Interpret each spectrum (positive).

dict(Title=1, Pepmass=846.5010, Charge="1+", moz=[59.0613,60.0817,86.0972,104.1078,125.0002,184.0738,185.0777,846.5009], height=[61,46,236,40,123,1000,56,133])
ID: Low-mass fragments fit 86.0972 C5H12N+, 59.0613 C2H7N2+. Retention time: 8.4 min.

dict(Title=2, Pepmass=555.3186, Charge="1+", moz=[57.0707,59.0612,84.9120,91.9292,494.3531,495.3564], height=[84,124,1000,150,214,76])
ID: Low-mass fragments fit 59.0612 C2H7N2+, 57.0707 C4H9+. Retention time: 8.6 min.

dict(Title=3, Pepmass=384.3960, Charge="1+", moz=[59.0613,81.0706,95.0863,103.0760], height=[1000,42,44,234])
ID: Low-mass fragments fit 59.0613 C2H7N2+. Ranked ion formulas (unconfirmed): C23H50N3O+ (62% of fragment height). Retention time: 9.0 min.

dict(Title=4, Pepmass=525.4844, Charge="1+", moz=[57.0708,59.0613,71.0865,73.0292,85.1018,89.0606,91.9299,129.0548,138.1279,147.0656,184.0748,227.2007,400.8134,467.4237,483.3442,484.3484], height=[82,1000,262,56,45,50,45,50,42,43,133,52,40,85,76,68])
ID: Low-mass fragments fit 73.0292 C3H5O2+, 71.0865 C5H11+, 59.0613 C2H7N2+, 57.0708 C4H9+. Retention time: 9.8 min.

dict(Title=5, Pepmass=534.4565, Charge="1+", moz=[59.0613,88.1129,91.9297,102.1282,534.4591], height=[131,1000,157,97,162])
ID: Low-mass fragments fit 102.1282 C6H16N+, 88.1129 C5H14N+, 59.0613 C2H7N2+. Retention time: 7.9 min.

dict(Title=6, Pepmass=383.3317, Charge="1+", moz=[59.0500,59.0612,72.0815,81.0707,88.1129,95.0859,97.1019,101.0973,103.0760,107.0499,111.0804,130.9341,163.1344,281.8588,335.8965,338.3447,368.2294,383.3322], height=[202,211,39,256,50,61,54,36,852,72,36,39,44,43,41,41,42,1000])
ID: Ion formula C27H43O+; adduct and structure open. A better scan would help confirm this. Retention time: 9.8 min.

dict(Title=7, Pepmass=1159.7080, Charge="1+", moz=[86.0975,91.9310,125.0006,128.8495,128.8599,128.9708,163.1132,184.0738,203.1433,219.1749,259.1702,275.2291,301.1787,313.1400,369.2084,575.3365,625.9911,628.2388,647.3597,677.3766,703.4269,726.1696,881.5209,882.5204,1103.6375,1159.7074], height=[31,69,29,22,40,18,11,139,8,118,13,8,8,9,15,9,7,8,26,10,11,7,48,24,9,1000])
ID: Low-mass fragments fit 163.1132 C11H15O+, 86.0975 C5H12N+. Retention time: 8.4 min.

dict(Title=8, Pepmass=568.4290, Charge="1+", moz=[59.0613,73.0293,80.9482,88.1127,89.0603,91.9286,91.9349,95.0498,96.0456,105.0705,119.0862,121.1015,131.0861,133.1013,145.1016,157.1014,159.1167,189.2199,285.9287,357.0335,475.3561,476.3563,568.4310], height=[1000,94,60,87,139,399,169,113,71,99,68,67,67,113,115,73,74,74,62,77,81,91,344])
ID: Low-mass fragments fit 157.1014 C12H13+, 145.1016 C11H13+, 133.1013 C10H13+, 131.0861 C10H11+, 121.1015 C9H13+, 119.0862 C9H11+, 105.0705 C8H9+, 96.0456 C5H6NO+, 89.0603 C4H9O2+, 88.1127 C5H14N+, 73.0293 C3H5O2+, 59.0613 C2H7N2+. Retention time: 7.1 min.

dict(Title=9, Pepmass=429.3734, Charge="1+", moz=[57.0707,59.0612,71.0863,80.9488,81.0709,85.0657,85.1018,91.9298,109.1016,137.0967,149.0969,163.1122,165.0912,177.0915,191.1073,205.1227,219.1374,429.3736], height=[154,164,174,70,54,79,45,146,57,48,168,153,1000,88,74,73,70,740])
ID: Tentative composition C29H49O2+. Likely class: Prenol lipids. Retention time: 8.2 min.
Peaks:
  429.3736: C29H49O2+ precursor
  205.1227: C13H17O2+
  191.1073: C12H15O2+
  177.0915: C11H13O2+
  165.0912: C10H13O2+
  163.1122: C11H15O+
  149.0969: C10H13O+
  137.0967: C9H13O+
  109.1016: C8H13+
  85.1018: C6H13+
  85.0657: C5H9O+
  81.0709: C6H9+
  71.0863: C5H11+
  57.0707: C4H9+
Possible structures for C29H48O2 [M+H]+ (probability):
  Cc1c(C)c2c(c(C)c1O)CCC(C)(C=CCC(C)CCCC(C)CCCC(C)C)O2 30%
  Cc1c(C)c2c(c(C)c1O)CCC(C)(CCCC(C)CCCC(C)CCC1CC1C)O2 4%
  C=C(C)C(CCC(C)CCCC(C)C)CCC1(C)CCc2c(C)c(O)c(C)c(C)c2O1 3%
  none of these 63%

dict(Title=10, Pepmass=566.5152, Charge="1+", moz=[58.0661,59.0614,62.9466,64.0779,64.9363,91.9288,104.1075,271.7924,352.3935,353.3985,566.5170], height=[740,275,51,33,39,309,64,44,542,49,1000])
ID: Low-mass fragments fit 104.1075 C5H14NO+, 59.0614 C2H7N2+, 58.0661 C3H8N+. Retention time: 9.9 min.

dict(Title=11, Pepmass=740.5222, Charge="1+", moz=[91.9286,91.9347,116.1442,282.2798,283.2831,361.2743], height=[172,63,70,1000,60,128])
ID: Tentatively CCC=CCC=CCC=CCC=CCCCCCCC(=O)OCC(O)COP(=O)(O)OCCNC(=O)CCCCCCCCCCCCCCC or a related isomer (C41H74NO8P, [M+H]+). Retention time: 8.8 min.
Peaks:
  361.2743: C23H37O3+
  282.2798: C18H36NO+
  116.1442: C7H18N+
Possible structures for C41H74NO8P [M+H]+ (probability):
  CCC=CCC=CCC=CCC=CCCCCCCC(=O)OCC(O)COP(=O)(O)OCCNC(=O)CCCCCCCCCCCCCCC 53%
  none of these 47%

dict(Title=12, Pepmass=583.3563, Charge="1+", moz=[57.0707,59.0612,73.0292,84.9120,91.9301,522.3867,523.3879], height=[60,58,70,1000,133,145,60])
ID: Low-mass fragments fit 73.0292 C3H5O2+, 59.0612 C2H7N2+, 57.0707 C4H9+. Retention time: 10.6 min.

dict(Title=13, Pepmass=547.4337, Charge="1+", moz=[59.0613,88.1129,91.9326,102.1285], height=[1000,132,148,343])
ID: Low-mass fragments fit 102.1285 C6H16N+, 88.1129 C5H14N+, 59.0613 C2H7N2+. Retention time: 6.5 min.

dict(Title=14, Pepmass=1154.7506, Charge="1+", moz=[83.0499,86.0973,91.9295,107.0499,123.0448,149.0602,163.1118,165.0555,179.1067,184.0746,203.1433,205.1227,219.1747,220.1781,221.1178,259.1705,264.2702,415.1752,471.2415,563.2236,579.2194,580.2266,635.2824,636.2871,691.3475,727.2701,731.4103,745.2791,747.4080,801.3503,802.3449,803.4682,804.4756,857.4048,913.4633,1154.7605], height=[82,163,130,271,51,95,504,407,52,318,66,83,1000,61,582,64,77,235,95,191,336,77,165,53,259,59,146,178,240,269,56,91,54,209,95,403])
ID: Low-mass fragments fit 86.0973 C5H12N+, 83.0499 C5H7O+. Retention time: 9.6 min.

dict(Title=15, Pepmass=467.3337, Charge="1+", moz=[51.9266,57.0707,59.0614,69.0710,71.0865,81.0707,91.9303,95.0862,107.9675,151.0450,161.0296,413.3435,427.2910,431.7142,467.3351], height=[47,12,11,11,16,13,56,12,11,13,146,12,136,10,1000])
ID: Low-mass fragments fit 95.0862 C7H11+, 81.0707 C6H9+, 71.0865 C5H11+, 69.0710 C5H9+, 59.0614 C2H7N2+, 57.0707 C4H9+. Retention time: 6.7 min.

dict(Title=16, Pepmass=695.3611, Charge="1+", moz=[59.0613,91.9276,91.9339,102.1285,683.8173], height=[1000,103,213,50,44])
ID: Low-mass fragments fit 102.1285 C6H16N+, 59.0613 C2H7N2+. Retention time: 7.0 min.

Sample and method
Species: Homo sapiens
Mass spectrometer: Q-Exactive
Preparation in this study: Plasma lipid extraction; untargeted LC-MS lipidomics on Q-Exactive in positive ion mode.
Method: positive mode LC-MS, Q-Exactive
Material: plasma
Clinical group: early-stage lung cancer
Study: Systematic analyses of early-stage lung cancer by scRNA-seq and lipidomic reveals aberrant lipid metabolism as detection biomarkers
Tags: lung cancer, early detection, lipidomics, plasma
